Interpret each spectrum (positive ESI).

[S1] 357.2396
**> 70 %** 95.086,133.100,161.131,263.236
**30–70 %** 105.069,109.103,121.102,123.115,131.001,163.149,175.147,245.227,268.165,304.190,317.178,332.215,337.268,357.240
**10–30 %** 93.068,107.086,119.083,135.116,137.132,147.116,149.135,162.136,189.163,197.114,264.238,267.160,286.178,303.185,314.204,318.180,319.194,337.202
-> Fragments with one fitting formula: 163.149 C12H19+, 135.116 C10H15+, 121.102 C9H13+, 107.086 C8H11+, 105.069 C8H9+, 95.086 C7H11+. RT = 620 s

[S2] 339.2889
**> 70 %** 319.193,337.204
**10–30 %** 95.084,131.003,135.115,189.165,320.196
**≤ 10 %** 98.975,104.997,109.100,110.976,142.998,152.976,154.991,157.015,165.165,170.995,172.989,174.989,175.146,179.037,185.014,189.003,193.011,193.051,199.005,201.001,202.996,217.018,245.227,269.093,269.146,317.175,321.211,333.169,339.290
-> Tentative composition C21H39O3+. Some main peaks are unassigned, so the spectrum may be mixed. RT = 652 s

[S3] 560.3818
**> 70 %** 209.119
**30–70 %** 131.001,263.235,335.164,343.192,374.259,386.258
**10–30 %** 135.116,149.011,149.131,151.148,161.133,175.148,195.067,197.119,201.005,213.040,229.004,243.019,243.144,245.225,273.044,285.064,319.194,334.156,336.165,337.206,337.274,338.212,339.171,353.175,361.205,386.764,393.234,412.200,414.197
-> Fragments with one fitting formula: 161.133 C12H17+, 151.148 C11H19+, 135.116 C10H15+. RT = 612 s

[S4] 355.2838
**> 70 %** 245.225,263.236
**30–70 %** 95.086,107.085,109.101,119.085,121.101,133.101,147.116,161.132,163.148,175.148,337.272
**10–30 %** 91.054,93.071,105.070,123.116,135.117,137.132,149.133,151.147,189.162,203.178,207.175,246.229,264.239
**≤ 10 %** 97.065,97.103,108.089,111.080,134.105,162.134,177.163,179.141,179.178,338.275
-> Ion C21H39O4+, likely [M+H]+ of C21H38O4; structure open. Confidence 0.92. RT = 606 s.
Peaks:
- m/z 337.272 C21H37O3+ (H2O lost)
- m/z 263.236 C18H31O+ (C3H8O3 lost)
- m/z 245.225 C18H29+
- m/z 207.175 C14H23O+
- m/z 189.162 C14H21+
- m/z 179.178 C13H23+
- m/z 177.163 C13H21+
- m/z 175.148 C13H19+
- m/z 163.148 C12H19+
- m/z 161.132 C12H17+
- m/z 151.147 C11H19+
- m/z 149.133 C11H17+
- m/z 147.116 C11H15+
- m/z 137.132 C10H17+
- m/z 135.117 C10H15+
- m/z 133.101 C10H13+
- m/z 123.116 C9H15+
- m/z 121.101 C9H13+
- m/z 119.085 C9H11+
- m/z 111.080 C7H11O+
- m/z 109.101 C8H13+
- m/z 107.085 C8H11+
- m/z 105.070 C8H9+
- m/z 97.065 C6H9O+
- m/z 95.086 C7H11+
- m/z 93.071 C7H9+
- m/z 91.054 C7H7+

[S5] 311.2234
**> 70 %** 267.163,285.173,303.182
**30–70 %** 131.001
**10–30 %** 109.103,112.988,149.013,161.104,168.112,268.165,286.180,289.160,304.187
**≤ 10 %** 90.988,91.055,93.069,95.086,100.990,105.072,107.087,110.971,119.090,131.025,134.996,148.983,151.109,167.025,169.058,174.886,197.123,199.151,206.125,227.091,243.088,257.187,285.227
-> Tentative composition C18H31O4+. The call may need more than this one scan. Some main peaks are unassigned, so the spectrum may be mixed. RT = 618 s

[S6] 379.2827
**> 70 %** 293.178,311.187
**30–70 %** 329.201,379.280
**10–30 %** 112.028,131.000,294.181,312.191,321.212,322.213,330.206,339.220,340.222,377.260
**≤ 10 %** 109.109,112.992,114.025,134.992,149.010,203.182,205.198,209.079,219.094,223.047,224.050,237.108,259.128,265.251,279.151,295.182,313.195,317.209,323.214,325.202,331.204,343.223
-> Tentative composition C23H39O4+. This scan alone may not settle the call. Some main peaks are unassigned, so the spectrum may be mixed. RT = 639 s

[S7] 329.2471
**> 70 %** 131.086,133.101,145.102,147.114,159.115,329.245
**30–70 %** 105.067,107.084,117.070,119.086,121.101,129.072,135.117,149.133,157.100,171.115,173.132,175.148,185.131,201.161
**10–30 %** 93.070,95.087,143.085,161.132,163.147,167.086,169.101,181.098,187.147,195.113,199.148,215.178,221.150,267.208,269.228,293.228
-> Composition C22H33O2+; not identified further. Confidence 1.00. RT = 650 s.
Peaks:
- m/z 329.245 C22H33O2+ (precursor)
- m/z 293.228 C22H29+ (2 H2O lost)
- m/z 267.208 C20H27+ (C2H6O2 lost)
- m/z 215.178 C16H23+
- m/z 199.148 C15H19+
- m/z 187.147 C14H19+
- m/z 185.131 C14H17+
- m/z 175.148 C13H19+
- m/z 173.132 C13H17+
- m/z 169.101 C13H13+
- m/z 167.086 C13H11+
- m/z 163.147 C12H19+
- m/z 161.132 C12H17+
- m/z 159.115 C12H15+
- m/z 157.100 C12H13+
- m/z 149.133 C11H17+
- m/z 145.102 C11H13+
- m/z 143.085 C11H11+
- m/z 135.117 C10H15+
- m/z 133.101 C10H13+
- m/z 131.086 C10H11+
- m/z 121.101 C9H13+
- m/z 119.086 C9H11+
- m/z 117.070 C9H9+
- m/z 95.087 C7H11+
- m/z 93.070 C7H9+

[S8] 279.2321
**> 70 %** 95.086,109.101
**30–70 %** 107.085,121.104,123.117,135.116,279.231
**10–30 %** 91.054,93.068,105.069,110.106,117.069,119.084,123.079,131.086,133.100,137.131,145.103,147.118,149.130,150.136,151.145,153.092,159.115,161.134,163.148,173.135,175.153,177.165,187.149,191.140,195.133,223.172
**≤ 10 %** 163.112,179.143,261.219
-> A weak lead: FA 18:3, C18H30O2, [M+H]+. Confidence 0.52. RT = 623 s.
Peaks:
- m/z 279.231 C18H31O2+ (precursor)
- m/z 179.143 C12H19O+
- m/z 177.165 C13H21+
- m/z 163.148 C12H19+
- m/z 163.112 C11H15O+
- m/z 137.131 C10H17+
- m/z 135.116 C10H15+
- m/z 133.100 C10H13+
- m/z 131.086 C10H11+
- m/z 123.117 C9H15+
- m/z 119.084 C9H11+
- m/z 117.069 C9H9+
- m/z 109.101 C8H13+
- m/z 107.085 C8H11+
- m/z 105.069 C8H9+
- m/z 95.086 C7H11+
- m/z 91.054 C7H7+

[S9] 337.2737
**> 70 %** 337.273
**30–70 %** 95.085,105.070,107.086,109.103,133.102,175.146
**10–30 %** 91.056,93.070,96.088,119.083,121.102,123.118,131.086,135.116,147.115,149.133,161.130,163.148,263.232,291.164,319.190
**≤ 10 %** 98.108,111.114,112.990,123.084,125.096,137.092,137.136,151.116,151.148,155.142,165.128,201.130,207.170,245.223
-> A weak lead: MG 18:2, C21H38O4, [M+H-H2O]+. Confidence 0.62. RT = 604 s.
Peaks:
- m/z 337.273 C21H37O3+ (precursor)
- m/z 175.146 C13H19+
- m/z 165.128 C11H17O+
- m/z 163.148 C12H19+
- m/z 155.142 C10H19O+
- m/z 151.148 C11H19+
- m/z 149.133 C11H17+
- m/z 135.116 C10H15+
- m/z 133.102 C10H13+
- m/z 131.086 C10H11+
- m/z 125.096 C8H13O+
- m/z 121.102 C9H13+
- m/z 107.086 C8H11+
- m/z 105.070 C8H9+
- m/z 95.085 C7H11+
- m/z 93.070 C7H9+

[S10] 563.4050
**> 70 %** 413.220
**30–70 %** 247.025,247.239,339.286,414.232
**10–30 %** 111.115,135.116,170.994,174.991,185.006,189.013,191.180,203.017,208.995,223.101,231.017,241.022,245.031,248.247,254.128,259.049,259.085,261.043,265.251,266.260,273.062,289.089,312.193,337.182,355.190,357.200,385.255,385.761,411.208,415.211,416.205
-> Fragments with one fitting formula: 135.116 C10H15+. RT = 644 s

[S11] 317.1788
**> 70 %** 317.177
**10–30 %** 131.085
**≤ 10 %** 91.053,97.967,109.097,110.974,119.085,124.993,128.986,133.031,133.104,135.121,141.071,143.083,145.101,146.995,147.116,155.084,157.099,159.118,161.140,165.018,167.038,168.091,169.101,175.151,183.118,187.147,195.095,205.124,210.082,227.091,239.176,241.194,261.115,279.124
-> Fragments with one fitting formula: 169.101 C13H13+, 161.140 C6H17N4O+, 145.101 C11H13+, 141.071 C11H9+, 131.085 C10H11+, 119.085 C9H11+. RT = 623 s

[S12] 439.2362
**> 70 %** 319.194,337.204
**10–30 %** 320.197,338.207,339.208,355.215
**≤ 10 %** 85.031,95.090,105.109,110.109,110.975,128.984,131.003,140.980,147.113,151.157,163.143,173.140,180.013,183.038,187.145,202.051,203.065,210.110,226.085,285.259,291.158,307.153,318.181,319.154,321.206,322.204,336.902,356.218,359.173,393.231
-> Ranked ion formulas (unconfirmed): C21H35N4O4S+, score 0.10. RT = 616 s

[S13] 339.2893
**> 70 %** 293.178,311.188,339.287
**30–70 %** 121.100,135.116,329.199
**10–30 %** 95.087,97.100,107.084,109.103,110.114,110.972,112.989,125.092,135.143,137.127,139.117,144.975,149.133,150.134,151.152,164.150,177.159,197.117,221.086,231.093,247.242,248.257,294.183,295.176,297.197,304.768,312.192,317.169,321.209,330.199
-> Tentative composition C21H39O3+. Some main peaks are unassigned, so the spectrum may be mixed. RT = 639 s

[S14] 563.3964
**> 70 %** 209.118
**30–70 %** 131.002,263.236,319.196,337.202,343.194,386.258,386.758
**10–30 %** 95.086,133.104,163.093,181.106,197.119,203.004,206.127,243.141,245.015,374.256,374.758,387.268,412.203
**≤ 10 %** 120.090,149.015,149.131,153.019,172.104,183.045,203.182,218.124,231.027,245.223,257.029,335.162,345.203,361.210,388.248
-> Fragments with one fitting formula: 95.086 C7H11+. RT = 610 s

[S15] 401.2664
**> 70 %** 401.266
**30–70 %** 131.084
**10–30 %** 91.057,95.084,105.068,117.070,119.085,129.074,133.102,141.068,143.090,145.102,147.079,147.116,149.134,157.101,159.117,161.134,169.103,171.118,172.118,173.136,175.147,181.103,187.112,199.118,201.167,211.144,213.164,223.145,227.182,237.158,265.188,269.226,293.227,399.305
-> Tentative composition C25H37O4+. RT = 610 s

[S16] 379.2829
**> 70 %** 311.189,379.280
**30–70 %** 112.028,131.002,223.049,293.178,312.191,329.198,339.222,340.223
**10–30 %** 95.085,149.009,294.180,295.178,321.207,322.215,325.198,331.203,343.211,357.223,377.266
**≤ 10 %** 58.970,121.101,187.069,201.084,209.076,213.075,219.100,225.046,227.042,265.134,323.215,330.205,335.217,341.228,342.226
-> Fragments with one fitting formula: 121.101 C9H13+, 95.085 C7H11+. RT = 640 s

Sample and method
Organism: Mus musculus
Acquired on: maXis
Preparation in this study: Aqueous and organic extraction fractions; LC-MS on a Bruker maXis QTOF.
Extract: aqueous
Study: Mouse dataset
Accession: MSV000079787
